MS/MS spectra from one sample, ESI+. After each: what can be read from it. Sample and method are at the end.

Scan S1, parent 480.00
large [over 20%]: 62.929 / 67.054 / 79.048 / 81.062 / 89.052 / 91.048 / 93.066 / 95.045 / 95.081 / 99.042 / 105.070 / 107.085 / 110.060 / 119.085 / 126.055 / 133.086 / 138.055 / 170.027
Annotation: Reads as inorganic or metal-containing ion. A better scan would help confirm this. Retention 7.3 min.

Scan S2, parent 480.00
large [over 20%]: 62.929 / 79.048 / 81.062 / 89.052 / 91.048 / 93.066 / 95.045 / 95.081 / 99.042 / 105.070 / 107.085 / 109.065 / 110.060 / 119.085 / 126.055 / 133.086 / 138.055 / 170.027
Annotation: Reads as inorganic or metal-containing ion. A better scan would help confirm this. Retention 7.3 min.

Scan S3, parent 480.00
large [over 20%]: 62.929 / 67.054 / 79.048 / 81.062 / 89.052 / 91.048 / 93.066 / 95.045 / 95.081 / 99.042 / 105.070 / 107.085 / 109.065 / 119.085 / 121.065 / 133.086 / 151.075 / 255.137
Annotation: Reads as inorganic or metal-containing ion. A better scan would help confirm this. Retention 7.4 min.

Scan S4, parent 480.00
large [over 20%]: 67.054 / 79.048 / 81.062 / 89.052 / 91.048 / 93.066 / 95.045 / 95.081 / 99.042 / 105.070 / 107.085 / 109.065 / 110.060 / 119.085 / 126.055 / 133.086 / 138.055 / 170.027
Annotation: Reads as inorganic or metal-containing ion. A better scan would help confirm this. Retention 7.3 min.

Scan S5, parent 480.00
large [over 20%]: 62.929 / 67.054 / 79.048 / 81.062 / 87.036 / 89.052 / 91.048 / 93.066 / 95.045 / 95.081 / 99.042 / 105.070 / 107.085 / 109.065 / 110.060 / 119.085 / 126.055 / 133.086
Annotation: Reads as inorganic or metal-containing ion. A better scan would help confirm this. Retention 7.3 min.

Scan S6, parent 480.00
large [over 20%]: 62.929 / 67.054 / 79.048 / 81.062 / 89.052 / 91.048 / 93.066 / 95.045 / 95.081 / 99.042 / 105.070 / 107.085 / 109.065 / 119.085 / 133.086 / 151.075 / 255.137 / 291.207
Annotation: Reads as inorganic or metal-containing ion. A better scan would help confirm this. Retention 7.4 min.

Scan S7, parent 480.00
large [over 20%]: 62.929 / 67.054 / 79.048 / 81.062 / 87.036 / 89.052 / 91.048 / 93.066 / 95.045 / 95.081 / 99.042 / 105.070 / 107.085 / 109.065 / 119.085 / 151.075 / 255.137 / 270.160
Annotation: Reads as inorganic or metal-containing ion. A better scan would help confirm this. Retention 7.4 min.

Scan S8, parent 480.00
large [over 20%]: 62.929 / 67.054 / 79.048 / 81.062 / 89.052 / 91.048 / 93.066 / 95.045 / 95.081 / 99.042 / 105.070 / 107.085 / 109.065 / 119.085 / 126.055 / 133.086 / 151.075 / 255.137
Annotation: Reads as inorganic or metal-containing ion. A better scan would help confirm this. Retention 7.3 min.

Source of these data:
Organism listed for the study: Water
Method: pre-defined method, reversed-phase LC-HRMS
Material: river water passive sampler extract
Accession: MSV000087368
